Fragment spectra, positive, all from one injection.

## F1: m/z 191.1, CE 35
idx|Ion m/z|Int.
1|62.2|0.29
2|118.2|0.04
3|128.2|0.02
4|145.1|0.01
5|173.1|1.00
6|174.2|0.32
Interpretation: Best ion formula, uncertain: C7H15N2O4+. The call may need more than this one scan. Elutes at 6.3 min.

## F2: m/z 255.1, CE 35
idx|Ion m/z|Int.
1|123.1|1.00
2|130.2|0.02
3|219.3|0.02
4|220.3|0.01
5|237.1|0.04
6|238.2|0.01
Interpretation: Best ion formula, uncertain: C11H15N2O5+. The call may need more than this one scan. Elutes at 6.9 min.

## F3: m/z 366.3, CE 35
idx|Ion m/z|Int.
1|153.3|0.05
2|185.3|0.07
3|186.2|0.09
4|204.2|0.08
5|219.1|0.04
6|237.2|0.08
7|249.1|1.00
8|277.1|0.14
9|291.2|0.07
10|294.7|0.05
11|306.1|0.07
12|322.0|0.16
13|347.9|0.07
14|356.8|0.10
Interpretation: Best ion formula, uncertain: C18H40NO6+. The call may need more than this one scan. Elutes at 7.0 min.

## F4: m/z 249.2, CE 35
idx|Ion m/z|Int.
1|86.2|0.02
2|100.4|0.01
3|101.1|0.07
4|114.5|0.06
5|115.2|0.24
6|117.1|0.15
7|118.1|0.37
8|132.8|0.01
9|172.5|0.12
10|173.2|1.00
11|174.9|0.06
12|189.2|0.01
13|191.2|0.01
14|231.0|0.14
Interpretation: Best ion formula, uncertain: C13H29O4+. The call may need more than this one scan. Elutes at 7.1 min.

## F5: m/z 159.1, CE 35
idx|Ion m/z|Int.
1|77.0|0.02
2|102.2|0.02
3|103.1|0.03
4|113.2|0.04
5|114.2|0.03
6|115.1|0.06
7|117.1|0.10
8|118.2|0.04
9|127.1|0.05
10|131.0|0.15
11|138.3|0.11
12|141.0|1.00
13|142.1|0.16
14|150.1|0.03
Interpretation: Best ion formula, uncertain: C7H15N2O2+. The call may need more than this one scan. The spectrum may be mixed. Elutes at 7.2 min.

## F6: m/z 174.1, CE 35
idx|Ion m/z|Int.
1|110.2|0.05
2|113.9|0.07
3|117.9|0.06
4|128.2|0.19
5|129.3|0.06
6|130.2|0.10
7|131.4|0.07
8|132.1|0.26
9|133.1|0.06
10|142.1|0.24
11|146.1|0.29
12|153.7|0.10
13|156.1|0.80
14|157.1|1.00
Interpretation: Best ion formula, uncertain: C9H20NS+. The call may need more than this one scan. Elutes at 12.1 min.

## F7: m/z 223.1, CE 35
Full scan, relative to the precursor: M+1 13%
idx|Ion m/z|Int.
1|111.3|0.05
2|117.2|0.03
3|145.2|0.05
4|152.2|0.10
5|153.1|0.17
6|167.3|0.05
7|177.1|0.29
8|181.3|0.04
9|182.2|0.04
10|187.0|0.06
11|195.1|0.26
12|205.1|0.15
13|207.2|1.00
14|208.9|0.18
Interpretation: Best ion formula, uncertain: C11H15N2O3+. The call may need more than this one scan. Elutes at 12.2 min.

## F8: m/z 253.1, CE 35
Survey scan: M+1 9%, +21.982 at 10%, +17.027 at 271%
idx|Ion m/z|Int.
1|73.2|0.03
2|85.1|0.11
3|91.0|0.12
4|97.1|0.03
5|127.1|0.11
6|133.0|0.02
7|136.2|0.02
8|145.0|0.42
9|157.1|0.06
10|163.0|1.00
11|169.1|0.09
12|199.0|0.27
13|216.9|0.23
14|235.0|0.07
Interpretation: Best ion formula, uncertain: C10H21O7+. The call may need more than this one scan. Elutes at 12.8 min.

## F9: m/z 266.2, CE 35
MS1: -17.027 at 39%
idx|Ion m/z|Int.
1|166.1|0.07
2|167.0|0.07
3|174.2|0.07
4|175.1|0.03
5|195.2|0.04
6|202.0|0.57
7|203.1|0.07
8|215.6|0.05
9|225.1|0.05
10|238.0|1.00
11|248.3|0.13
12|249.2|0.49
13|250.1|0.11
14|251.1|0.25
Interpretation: Best ion formula, uncertain: C13H32NO4+. The call may need more than this one scan. Elutes at 15.6 min.

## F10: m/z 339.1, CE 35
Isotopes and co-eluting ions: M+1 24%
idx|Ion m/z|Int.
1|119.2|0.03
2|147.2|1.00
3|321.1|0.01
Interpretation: Best ion formula, uncertain: C16H19O8+. The call may need more than this one scan. Elutes at 18.4 min.

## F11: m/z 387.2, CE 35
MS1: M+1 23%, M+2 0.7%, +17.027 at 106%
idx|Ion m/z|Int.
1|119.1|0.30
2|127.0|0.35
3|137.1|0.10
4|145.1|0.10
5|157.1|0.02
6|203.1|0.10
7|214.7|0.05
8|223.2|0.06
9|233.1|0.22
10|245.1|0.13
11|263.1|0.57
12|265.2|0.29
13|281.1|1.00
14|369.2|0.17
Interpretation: Best ion formula, uncertain: C22H27O6+. The call may need more than this one scan. Elutes at 36.5 min.

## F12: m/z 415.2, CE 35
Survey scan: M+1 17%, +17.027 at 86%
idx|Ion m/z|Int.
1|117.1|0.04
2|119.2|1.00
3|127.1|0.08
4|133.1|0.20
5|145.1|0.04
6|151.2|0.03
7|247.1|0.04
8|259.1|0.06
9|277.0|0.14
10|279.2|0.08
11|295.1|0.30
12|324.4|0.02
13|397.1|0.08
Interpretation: Best ion formula, uncertain: C24H31O6+. The call may need more than this one scan. Elutes at 40.6 min.

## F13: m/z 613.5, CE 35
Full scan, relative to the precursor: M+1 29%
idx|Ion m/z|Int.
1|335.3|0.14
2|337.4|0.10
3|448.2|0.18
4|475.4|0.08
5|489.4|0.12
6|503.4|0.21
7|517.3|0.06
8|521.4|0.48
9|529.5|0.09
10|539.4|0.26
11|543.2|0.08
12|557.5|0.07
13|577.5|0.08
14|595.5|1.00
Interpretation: Best ion formula, uncertain: C39H65O5+. The call may need more than this one scan. Elutes at 45.1 min.

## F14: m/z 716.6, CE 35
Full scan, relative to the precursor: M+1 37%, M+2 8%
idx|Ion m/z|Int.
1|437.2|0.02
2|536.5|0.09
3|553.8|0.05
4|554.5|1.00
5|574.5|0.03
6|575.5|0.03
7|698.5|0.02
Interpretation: Best ion formula, uncertain: C40H78NO9+. The call may need more than this one scan. Elutes at 48.7 min.

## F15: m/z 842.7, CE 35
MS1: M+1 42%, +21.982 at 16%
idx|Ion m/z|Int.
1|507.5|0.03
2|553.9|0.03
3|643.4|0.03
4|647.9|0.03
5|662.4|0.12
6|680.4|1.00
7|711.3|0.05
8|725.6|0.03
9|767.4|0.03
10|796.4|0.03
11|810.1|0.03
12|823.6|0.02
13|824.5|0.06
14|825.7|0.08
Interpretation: Best ion formula, uncertain: C48H92NO10+. The call may need more than this one scan. Elutes at 52.6 min.

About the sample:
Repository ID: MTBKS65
